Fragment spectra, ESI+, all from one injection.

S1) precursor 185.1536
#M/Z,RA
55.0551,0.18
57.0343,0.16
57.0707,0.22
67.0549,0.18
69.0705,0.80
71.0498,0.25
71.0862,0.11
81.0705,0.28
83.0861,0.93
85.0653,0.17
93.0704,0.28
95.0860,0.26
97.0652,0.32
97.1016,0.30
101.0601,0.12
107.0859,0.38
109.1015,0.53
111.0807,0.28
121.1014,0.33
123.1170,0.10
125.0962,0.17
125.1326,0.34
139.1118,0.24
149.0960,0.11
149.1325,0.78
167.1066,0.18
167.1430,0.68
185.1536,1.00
Likely delta-Undecalactone, CCCCCCC1CCCC(=O)O1 or a close isomer (C11H20O2, [M+H]+). Eluted at 9.9 min.
Possible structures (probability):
delta-Undecalactone, CCCCCCC1CCCC(=O)O1 as [M+H]+ (31%)
11-hydroxyundecanoic acid, O=C(O)CCCCCCCCCCO as [M+H-H2O]+ (6%)
CCCCCCC1(C)CCC(=O)O1 as [M+H]+ (4%)
not listed (59%)
Assigned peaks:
m/z 55.0551 C4H7+
m/z 57.0343 C3H5O+
m/z 57.0707 C4H9+
m/z 67.0549 C5H7+
m/z 69.0705 C5H9+
m/z 71.0498 C4H7O+
m/z 71.0862 C5H11+
m/z 81.0705 C6H9+
m/z 83.0861 C6H11+
m/z 85.0653 C5H9O+
m/z 93.0704 C7H9+ loss of C4H12O2
m/z 95.0860 C7H11+ loss of C4H10O2
m/z 97.0652 C6H9O+ loss of C5H12O
m/z 97.1016 C7H13+ loss of C4H8O2
m/z 101.0601 C5H9O2+ loss of C6H12
m/z 107.0859 C8H11+ loss of C3H10O2
m/z 109.1015 C8H13+ loss of C3H8O2
m/z 111.0807 C7H11O+ loss of C4H10O
m/z 121.1014 C9H13+ loss of C2H8O2
m/z 123.1170 C9H15+ loss of C2H6O2
m/z 125.0962 C8H13O+ loss of C3H8O
m/z 125.1326 C9H17+ loss of C2H4O2
m/z 139.1118 C9H15O+ loss of C2H6O
m/z 149.1325 C11H17+ loss of 2 H2O
m/z 167.1430 C11H19O+ loss of H2O
m/z 185.1536 C11H21O2+ (precursor)

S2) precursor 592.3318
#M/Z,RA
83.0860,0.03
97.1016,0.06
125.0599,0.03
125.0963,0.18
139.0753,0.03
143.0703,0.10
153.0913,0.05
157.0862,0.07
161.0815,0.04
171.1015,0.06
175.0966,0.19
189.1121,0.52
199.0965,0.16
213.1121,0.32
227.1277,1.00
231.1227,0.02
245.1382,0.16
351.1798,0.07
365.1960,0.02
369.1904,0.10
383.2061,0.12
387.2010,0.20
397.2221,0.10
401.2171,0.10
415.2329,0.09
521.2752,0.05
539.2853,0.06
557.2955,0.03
Ion formula probably C28H50NO12+. Eluted at 9.9 min.
Assigned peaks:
m/z 97.1016 C7H13+
m/z 125.0963 C8H13O+
m/z 143.0703 C7H11O3+
m/z 153.0913 C9H13O2+
m/z 157.0862 C8H13O3+
m/z 171.1015 C9H15O3+
m/z 175.0966 C8H15O4+
m/z 189.1121 C9H17O4+
m/z 199.0965 C10H15O4+
m/z 213.1121 C11H17O4+
m/z 227.1277 C12H19O4+
m/z 245.1382 C12H21O5+
m/z 397.2221 C21H33O7+
m/z 401.2171 C20H33O8+
m/z 415.2329 C21H35O8+
m/z 521.2752 C28H41O9+ loss of H9NO3
m/z 539.2853 C28H43O10+ loss of 2 H2O + NH3

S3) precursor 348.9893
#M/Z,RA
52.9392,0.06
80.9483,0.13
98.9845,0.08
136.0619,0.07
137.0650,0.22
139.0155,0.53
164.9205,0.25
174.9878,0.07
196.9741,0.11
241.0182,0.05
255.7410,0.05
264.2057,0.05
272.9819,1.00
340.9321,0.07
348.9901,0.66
[M+Na]+ of C9H18Cl3O4P; best candidate, uncertain: Tris(1-chloro-2-propyl)phosphate, CC(CCl)OP(=O)(OC(C)CCl)OC(C)CCl. Eluted at 9.9 min.

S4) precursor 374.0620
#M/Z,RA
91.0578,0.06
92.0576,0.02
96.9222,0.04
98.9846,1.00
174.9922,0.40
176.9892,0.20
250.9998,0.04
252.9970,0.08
Formula candidates: C12H18NNaO9P+ 0.09. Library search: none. Eluted at 10.0 min.

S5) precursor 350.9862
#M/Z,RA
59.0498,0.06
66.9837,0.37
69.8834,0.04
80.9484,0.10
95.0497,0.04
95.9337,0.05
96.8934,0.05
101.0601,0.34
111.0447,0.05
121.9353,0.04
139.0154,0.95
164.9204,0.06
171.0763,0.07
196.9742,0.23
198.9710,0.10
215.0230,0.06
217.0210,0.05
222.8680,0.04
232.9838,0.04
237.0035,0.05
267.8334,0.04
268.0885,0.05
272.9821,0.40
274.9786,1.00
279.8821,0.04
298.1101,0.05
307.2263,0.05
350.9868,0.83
Likely inorganic or metal-containing ion. Eluted at 10.0 min.

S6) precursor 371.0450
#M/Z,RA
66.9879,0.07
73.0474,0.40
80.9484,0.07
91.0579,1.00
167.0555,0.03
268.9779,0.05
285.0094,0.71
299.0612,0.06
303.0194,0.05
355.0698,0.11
Likely siloxane background ion. Eluted at 10.0 min.

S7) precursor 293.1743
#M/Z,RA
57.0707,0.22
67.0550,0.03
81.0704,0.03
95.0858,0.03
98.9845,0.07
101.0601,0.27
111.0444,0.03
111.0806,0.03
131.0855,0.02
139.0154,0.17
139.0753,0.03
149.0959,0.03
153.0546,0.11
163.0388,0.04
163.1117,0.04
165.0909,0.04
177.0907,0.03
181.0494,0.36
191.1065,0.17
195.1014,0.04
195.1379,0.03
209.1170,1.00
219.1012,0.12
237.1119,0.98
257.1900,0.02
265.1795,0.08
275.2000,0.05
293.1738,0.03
Likely formula C17H24O4 ([M+H]+, ion C17H25O4+). Eluted at 10.1 min.
Assigned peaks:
m/z 57.0707 C4H9+
m/z 101.0601 C5H9O2+
m/z 153.0546 C8H9O3+
m/z 163.1117 C11H15O+
m/z 165.0909 C10H13O2+
m/z 181.0494 C9H9O4+
m/z 191.1065 C12H15O2+
m/z 209.1170 C12H17O3+ loss of C5H8O
m/z 219.1012 C13H15O3+ loss of C4H10O
m/z 237.1119 C13H17O4+ loss of C4H8
m/z 293.1738 C17H25O4+ (precursor)

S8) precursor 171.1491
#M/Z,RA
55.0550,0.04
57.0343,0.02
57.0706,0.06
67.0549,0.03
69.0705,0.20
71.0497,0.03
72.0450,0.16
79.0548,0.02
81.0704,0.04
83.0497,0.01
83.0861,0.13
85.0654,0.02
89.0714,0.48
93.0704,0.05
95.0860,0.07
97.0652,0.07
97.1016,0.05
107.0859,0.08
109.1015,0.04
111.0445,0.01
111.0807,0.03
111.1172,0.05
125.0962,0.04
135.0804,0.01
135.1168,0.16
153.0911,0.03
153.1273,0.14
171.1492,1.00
Tentatively 3-Cyclohexyl-1,1-dimethylurea, CN(C)C(=O)NC1CCCCC1 or a related isomer (C9H18N2O, [M+H]+). Eluted at 10.1 min.
Possible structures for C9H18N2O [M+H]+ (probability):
3-Cyclohexyl-1,1-dimethylurea, CN(C)C(=O)NC1CCCCC1 (29%)
not listed (71%)
Assigned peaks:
m/z 55.0550 C4H7+
m/z 57.0343 C3H5O+
m/z 57.0706 C4H9+
m/z 67.0549 C5H7+
m/z 69.0705 C5H9+
m/z 71.0497 C4H7O+
m/z 72.0450 C3H6NO+ loss of C6H13N
m/z 81.0704 C6H9+ loss of C3H10N2O
m/z 83.0861 C6H11+ loss of C3H8N2O
m/z 89.0714 C3H9N2O+ loss of C6H10
m/z 93.0704 C7H9+ loss of C2H10N2O
m/z 95.0860 C7H11+ loss of C2H8N2O
m/z 97.0652 C6H9O+ loss of C3H10N2
m/z 97.1016 C7H13+ loss of C2H6N2O
m/z 107.0859 C8H11+ loss of CH8N2O
m/z 109.1015 C8H13+ loss of CH6N2O
m/z 111.0807 C7H11O+ loss of C2H8N2
m/z 111.1172 C8H15+ loss of CH4N2O
m/z 125.0962 C8H13O+ loss of CH6N2
m/z 171.1492 C9H19N2O+ (precursor)

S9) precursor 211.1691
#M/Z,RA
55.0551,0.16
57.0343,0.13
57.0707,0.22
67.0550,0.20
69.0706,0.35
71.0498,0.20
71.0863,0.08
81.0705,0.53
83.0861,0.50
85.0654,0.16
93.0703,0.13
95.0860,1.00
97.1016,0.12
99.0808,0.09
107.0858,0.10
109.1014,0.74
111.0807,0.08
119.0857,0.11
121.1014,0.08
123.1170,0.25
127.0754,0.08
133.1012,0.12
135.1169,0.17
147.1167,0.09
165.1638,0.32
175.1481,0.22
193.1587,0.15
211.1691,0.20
Likely the lipid FA 13:1;O (C13H24O3, [M+H-H2O]+). Eluted at 10.1 min.
Assigned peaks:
m/z 55.0551 C4H7+
m/z 57.0343 C3H5O+
m/z 57.0707 C4H9+
m/z 67.0550 C5H7+
m/z 69.0706 C5H9+
m/z 71.0498 C4H7O+
m/z 71.0863 C5H11+
m/z 81.0705 C6H9+
m/z 83.0861 C6H11+
m/z 85.0654 C5H9O+
m/z 93.0703 C7H9+
m/z 95.0860 C7H11+
m/z 97.1016 C7H13+
m/z 99.0808 C6H11O+
m/z 107.0858 C8H11+
m/z 109.1014 C8H13+
m/z 111.0807 C7H11O+
m/z 121.1014 C9H13+ loss of C4H10O2
m/z 123.1170 C9H15+ loss of C4H8O2
m/z 127.0754 C7H11O2+ loss of C6H12
m/z 133.1012 C10H13+ loss of C3H10O2
m/z 135.1169 C10H15+ loss of C3H8O2
m/z 147.1167 C11H15+ loss of C2H8O2
m/z 165.1638 C12H21+ loss of CH2O2
m/z 175.1481 C13H19+ loss of 2 H2O
m/z 193.1587 C13H21O+ loss of H2O
m/z 211.1691 C13H23O2+ (precursor)

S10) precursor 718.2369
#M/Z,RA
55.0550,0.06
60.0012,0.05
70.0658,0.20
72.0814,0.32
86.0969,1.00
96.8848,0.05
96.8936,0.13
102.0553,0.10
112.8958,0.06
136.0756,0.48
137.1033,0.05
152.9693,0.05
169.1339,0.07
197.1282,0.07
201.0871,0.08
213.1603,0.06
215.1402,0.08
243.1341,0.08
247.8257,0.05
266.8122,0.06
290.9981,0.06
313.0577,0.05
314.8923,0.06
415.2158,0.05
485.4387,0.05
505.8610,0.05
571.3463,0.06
Low-mass fragments fit 169.1339 C9H17N2O+, 136.0756 C8H10NO+, 102.0553 C4H8NO2+, 86.0969 C5H12N+, 72.0814 C4H10N+, 70.0658 C4H8N+. Formula: undetermined. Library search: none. Eluted at 10.1 min.

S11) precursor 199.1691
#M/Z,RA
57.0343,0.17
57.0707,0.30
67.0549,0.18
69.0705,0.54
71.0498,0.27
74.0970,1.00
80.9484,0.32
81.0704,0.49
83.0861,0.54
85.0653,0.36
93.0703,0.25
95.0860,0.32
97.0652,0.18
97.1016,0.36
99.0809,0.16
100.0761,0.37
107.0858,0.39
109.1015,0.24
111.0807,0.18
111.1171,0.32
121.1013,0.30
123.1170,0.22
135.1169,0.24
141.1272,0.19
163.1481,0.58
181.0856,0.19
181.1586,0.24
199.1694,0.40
Composition C12H23O2+; not identified further. Eluted at 10.1 min.
Possible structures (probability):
5-Dodecanolide, CCCCCCCC1CCCC(=O)O1 as [M+H]+ (30%)
3-hydroxylauric acid, CCCCCCCCCC(O)CC(=O)O as [M+H-H2O]+ (3%)
not listed (67%)
Assigned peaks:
m/z 57.0343 C3H5O+
m/z 57.0707 C4H9+
m/z 67.0549 C5H7+
m/z 69.0705 C5H9+
m/z 71.0498 C4H7O+
m/z 81.0704 C6H9+
m/z 83.0861 C6H11+
m/z 85.0653 C5H9O+
m/z 93.0703 C7H9+
m/z 95.0860 C7H11+
m/z 97.0652 C6H9O+
m/z 97.1016 C7H13+
m/z 99.0809 C6H11O+
m/z 107.0858 C8H11+ loss of C4H12O2
m/z 109.1015 C8H13+ loss of C4H10O2
m/z 111.0807 C7H11O+ loss of C5H12O
m/z 111.1171 C8H15+ loss of C4H8O2
m/z 121.1013 C9H13+ loss of C3H10O2
m/z 123.1170 C9H15+ loss of C3H8O2
m/z 135.1169 C10H15+ loss of C2H8O2
m/z 141.1272 C9H17O+ loss of C3H6O
m/z 163.1481 C12H19+ loss of 2 H2O
m/z 181.1586 C12H21O+ loss of H2O
m/z 199.1694 C12H23O2+ (precursor)

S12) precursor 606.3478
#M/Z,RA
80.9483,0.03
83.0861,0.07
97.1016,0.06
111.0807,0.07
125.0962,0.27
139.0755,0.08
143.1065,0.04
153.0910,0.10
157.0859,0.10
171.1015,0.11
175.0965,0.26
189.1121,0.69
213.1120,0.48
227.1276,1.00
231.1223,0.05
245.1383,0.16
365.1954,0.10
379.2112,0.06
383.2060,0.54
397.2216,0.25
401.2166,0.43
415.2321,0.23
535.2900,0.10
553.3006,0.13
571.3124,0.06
Ion formula probably C29H52NO12+. Eluted at 10.2 min.
Assigned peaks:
m/z 83.0861 C6H11+
m/z 97.1016 C7H13+
m/z 111.0807 C7H11O+
m/z 125.0962 C8H13O+
m/z 139.0755 C8H11O2+
m/z 153.0910 C9H13O2+
m/z 157.0859 C8H13O3+
m/z 171.1015 C9H15O3+
m/z 175.0965 C8H15O4+
m/z 189.1121 C9H17O4+
m/z 213.1120 C11H17O4+
m/z 227.1276 C12H19O4+
m/z 245.1383 C12H21O5+
m/z 535.2900 C29H43O9+ loss of H9NO3
m/z 553.3006 C29H45O10+ loss of 2 H2O + NH3
m/z 571.3124 C29H47O11+ loss of H2O + NH3

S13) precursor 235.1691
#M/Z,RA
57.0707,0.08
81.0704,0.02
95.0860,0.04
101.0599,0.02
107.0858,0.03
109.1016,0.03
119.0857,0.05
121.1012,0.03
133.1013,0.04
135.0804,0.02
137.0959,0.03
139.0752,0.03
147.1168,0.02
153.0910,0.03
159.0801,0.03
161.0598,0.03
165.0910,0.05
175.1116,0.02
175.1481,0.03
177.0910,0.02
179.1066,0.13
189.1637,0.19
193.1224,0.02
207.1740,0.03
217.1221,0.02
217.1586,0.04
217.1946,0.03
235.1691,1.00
Likely formula C15H22O2 ([M+H]+, ion C15H23O2+). Eluted at 10.2 min.
Possible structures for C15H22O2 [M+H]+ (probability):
Valerenic acid, CC(=CC1CCC(C)C2CCC(C)=C12)C(=O)O (48%)
C=C1C2CCC3(C2)C(C(=O)O)CCC3C1(C)C (10%)
Bakkenolide A, C=C1COC(=O)C12CC1CCCC(C)C1(C)C2 (6%)
Zizanoic acid, C=C1C2CCC(C(=O)O)C23CCC(C3)C1(C)C (5%)
CC1(C)CC2(C)CC=CC23C(C(=O)O)CCC13 (4%)
not listed (27%)
Assigned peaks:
m/z 57.0707 C4H9+
m/z 81.0704 C6H9+
m/z 95.0860 C7H11+
m/z 101.0599 C5H9O2+
m/z 107.0858 C8H11+
m/z 109.1016 C8H13+
m/z 119.0857 C9H11+
m/z 121.1012 C9H13+
m/z 133.1013 C10H13+
m/z 135.0804 C9H11O+
m/z 137.0959 C9H13O+ loss of C6H10O
m/z 139.0752 C8H11O2+ loss of C7H12
m/z 147.1168 C11H15+ loss of C4H8O2
m/z 153.0910 C9H13O2+ loss of C6H10
m/z 165.0910 C10H13O2+ loss of C5H10
m/z 175.1116 C12H15O+ loss of C3H8O
m/z 175.1481 C13H19+ loss of C2H4O2
m/z 177.0910 C11H13O2+ loss of C4H10
m/z 179.1066 C11H15O2+ loss of C4H8
m/z 189.1637 C14H21+ loss of CH2O2
m/z 193.1224 C12H17O2+ loss of C3H6
m/z 207.1740 C14H23O+ loss of CO
m/z 217.1586 C15H21O+ loss of H2O
m/z 235.1691 C15H23O2+ (precursor)

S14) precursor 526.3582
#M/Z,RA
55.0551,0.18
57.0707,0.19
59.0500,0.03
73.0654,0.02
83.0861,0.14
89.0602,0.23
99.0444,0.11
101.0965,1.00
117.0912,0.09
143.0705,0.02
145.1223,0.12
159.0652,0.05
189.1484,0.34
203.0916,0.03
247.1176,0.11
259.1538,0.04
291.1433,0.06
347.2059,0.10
Tentatively bis[2-[2-(2-butoxyethoxy)ethoxy]ethyl] pentanedioate, CCCCOCCOCCOCCOC(=O)CCCC(=O)OCCOCCOCCOCCCC or a related isomer (C25H48O10, [M+NH4]+). Eluted at 10.3 min.
Possible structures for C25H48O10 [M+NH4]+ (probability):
bis[2-[2-(2-butoxyethoxy)ethoxy]ethyl] pentanedioate, CCCCOCCOCCOCCOC(=O)CCCC(=O)OCCOCCOCCOCCCC (34%)
CCCCOCCOCCOCCOC(=O)CCC(CCOCCOCCOCCCC)C(=O)O (3%)
not listed (63%)
Assigned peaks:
m/z 55.0551 C4H7+
m/z 57.0707 C4H9+
m/z 83.0861 C6H11+
m/z 89.0602 C4H9O2+
m/z 99.0444 C5H7O2+
m/z 101.0965 C6H13O+
m/z 117.0912 C6H13O2+
m/z 145.1223 C8H17O2+
m/z 159.0652 C7H11O4+
m/z 189.1484 C10H21O3+
m/z 247.1176 C11H19O6+
m/z 259.1538 C13H23O5+

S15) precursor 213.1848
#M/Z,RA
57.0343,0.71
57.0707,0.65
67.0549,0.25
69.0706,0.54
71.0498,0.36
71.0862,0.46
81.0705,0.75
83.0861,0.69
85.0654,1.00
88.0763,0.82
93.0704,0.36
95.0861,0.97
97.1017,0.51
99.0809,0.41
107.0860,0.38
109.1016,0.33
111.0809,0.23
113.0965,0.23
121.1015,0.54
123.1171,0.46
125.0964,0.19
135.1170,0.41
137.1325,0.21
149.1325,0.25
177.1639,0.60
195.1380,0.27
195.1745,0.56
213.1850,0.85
Likely formula C13H24O2 ([M+H]+, ion C13H25O2+). Eluted at 10.3 min.
Possible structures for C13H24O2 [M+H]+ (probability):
CCCCC(=O)CCCCCCC(C)=O (in silico) (7%)
not listed (93%)
Assigned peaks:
m/z 57.0343 C3H5O+
m/z 57.0707 C4H9+
m/z 67.0549 C5H7+
m/z 69.0706 C5H9+
m/z 71.0498 C4H7O+
m/z 71.0862 C5H11+
m/z 81.0705 C6H9+
m/z 83.0861 C6H11+
m/z 85.0654 C5H9O+
m/z 93.0704 C7H9+
m/z 95.0861 C7H11+
m/z 97.1017 C7H13+
m/z 99.0809 C6H11O+
m/z 107.0860 C8H11+
m/z 109.1016 C8H13+
m/z 111.0809 C7H11O+
m/z 113.0965 C7H13O+
m/z 123.1171 C9H15+ loss of C4H10O2
m/z 125.0964 C8H13O+ loss of C5H12O
m/z 135.1170 C10H15+ loss of C3H10O2
m/z 137.1325 C10H17+ loss of C3H8O2
m/z 149.1325 C11H17+ loss of C2H8O2
m/z 177.1639 C13H21+ loss of 2 H2O
m/z 195.1745 C13H23O+ loss of H2O
m/z 213.1850 C13H25O2+ (precursor)

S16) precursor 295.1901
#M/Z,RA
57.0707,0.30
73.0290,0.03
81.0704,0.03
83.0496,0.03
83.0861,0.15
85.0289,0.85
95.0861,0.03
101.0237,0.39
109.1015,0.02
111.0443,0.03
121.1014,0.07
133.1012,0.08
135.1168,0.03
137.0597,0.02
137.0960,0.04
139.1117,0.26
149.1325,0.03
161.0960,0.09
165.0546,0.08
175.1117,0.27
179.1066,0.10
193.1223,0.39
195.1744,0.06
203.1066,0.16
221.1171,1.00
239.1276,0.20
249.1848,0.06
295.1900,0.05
Likely formula C17H26O4 ([M+H]+, ion C17H27O4+). Eluted at 10.3 min.
Assigned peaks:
m/z 57.0707 C4H9+
m/z 83.0861 C6H11+
m/z 85.0289 C4H5O2+
m/z 101.0237 C4H5O3+
m/z 121.1014 C9H13+
m/z 133.1012 C10H13+
m/z 139.1117 C9H15O+
m/z 161.0960 C11H13O+
m/z 165.0546 C9H9O3+
m/z 175.1117 C12H15O+
m/z 179.1066 C11H15O2+
m/z 193.1223 C12H17O2+
m/z 195.1744 C13H23O+
m/z 221.1171 C13H17O3+ loss of C4H10O
m/z 239.1276 C13H19O4+ loss of C4H8
m/z 249.1848 C16H25O2+ loss of CH2O2
m/z 295.1900 C17H27O4+ (precursor)

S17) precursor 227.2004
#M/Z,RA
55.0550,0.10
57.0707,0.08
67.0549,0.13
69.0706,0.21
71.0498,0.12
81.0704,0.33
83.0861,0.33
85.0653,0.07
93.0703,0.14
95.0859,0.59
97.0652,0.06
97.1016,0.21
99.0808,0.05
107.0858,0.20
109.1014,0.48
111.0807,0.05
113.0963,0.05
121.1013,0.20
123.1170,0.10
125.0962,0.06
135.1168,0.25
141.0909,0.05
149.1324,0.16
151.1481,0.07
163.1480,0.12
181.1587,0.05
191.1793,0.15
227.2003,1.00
Likely formula C14H26O2 ([M+H]+, ion C14H27O2+). Eluted at 10.3 min.
Possible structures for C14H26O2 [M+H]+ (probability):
oxacyclopentadecan-8-one, O=C1CCCCCCCOCCCCCC1 (6%)
14-hydroxytetradec-9-en-2-one, CC(=O)CCCCCCC=CCCCCO (5%)
tetradeca-5,9-diene-1,14-diol, OCCCCC=CCCC=CCCCCO (4%)
not listed (85%)
Assigned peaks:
m/z 55.0550 C4H7+
m/z 57.0707 C4H9+
m/z 67.0549 C5H7+
m/z 69.0706 C5H9+
m/z 71.0498 C4H7O+
m/z 81.0704 C6H9+
m/z 83.0861 C6H11+
m/z 85.0653 C5H9O+
m/z 93.0703 C7H9+
m/z 95.0859 C7H11+
m/z 97.0652 C6H9O+
m/z 97.1016 C7H13+
m/z 99.0808 C6H11O+
m/z 107.0858 C8H11+
m/z 109.1014 C8H13+
m/z 111.0807 C7H11O+
m/z 113.0963 C7H13O+
m/z 121.1013 C9H13+
m/z 123.1170 C9H15+
m/z 125.0962 C8H13O+
m/z 141.0909 C8H13O2+ loss of C6H14
m/z 149.1324 C11H17+ loss of C3H10O2
m/z 151.1481 C11H19+ loss of C3H8O2
m/z 163.1480 C12H19+ loss of C2H8O2
m/z 181.1587 C12H21O+ loss of C2H6O
m/z 191.1793 C14H23+ loss of 2 H2O
m/z 227.2003 C14H27O2+ (precursor)

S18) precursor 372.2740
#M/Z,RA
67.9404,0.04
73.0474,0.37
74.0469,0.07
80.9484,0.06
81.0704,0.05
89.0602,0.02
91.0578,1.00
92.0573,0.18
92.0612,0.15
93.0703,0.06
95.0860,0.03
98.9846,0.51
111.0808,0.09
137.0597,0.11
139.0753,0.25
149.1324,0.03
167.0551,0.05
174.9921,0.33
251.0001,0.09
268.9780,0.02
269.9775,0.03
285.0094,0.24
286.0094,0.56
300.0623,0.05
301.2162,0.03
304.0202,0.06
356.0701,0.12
Composition C20H38NO5+; not identified further. A better scan would help confirm this. Much of the strong signal is not assigned to this ion. Eluted at 10.3 min.

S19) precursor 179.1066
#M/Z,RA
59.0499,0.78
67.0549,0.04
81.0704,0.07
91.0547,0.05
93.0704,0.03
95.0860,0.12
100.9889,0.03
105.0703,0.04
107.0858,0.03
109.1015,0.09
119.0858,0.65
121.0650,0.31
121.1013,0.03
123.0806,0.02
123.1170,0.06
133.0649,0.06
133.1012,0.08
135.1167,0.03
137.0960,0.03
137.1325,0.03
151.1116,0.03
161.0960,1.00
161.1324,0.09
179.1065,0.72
Likely formula C11H14O2 ([M+H]+, ion C11H15O2+). Eluted at 10.4 min.
Assigned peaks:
m/z 59.0499 C3H7O+
m/z 81.0704 C6H9+ loss of C5H6O2
m/z 91.0547 C7H7+ loss of C4H8O2
m/z 95.0860 C7H11+ loss of C4H4O2
m/z 109.1015 C8H13+ loss of C3H2O2
m/z 119.0858 C9H11+ loss of C2H4O2
m/z 121.0650 C8H9O+ loss of C3H6O
m/z 123.1170 C9H15+ loss of C2O2
m/z 133.0649 C9H9O+ loss of C2H6O
m/z 133.1012 C10H13+ loss of CH2O2
m/z 161.0960 C11H13O+ loss of H2O
m/z 179.1065 C11H15O2+ (precursor)

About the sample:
Organism listed for the study: Bathymodiolus antarcticus|1684310
MS platform: Q Exactive
Preparation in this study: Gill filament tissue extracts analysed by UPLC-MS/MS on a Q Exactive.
Sample: material: gill filament
Project: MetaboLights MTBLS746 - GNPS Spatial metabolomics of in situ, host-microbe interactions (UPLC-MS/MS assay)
